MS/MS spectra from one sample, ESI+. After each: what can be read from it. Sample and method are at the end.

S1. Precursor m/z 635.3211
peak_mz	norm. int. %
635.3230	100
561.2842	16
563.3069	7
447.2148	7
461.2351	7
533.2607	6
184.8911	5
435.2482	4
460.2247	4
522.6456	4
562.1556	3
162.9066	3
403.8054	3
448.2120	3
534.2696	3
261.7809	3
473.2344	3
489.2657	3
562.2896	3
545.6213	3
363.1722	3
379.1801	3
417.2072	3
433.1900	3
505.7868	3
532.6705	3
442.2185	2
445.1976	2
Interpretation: Ion formula probably C35H48NaO9+. tR 695 s.

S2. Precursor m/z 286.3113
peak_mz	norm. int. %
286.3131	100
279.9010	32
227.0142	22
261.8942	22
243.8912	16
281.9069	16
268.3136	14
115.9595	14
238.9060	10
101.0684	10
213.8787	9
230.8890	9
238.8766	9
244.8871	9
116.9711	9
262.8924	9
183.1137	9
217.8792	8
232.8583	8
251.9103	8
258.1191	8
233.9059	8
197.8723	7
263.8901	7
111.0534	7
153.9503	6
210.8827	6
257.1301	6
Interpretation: Ion formula probably C18H40NO+. Much of the strong signal is not assigned to this ion. tR 655 s.

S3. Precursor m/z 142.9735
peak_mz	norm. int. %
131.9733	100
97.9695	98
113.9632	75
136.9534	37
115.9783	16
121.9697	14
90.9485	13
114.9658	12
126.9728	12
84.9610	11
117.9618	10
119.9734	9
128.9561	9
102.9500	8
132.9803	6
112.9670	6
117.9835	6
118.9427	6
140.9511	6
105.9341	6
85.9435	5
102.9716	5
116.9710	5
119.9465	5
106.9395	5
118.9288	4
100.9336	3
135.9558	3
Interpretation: Reads as inorganic or metal-containing ion. tR 899 s.

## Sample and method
Species: Citrus sinensis
Instrument: maXis 4G
Preparation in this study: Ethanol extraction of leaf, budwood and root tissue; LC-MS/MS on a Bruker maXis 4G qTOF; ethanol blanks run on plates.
Sample: setting: orchard grove; disease rating: 1; extract: ethanol; health: Non-Survivor; strain: Ruby Red scion; material: Budwood; genotype: rootstock 897 (Cleo x Flying Dragon Trifoliate)
Title: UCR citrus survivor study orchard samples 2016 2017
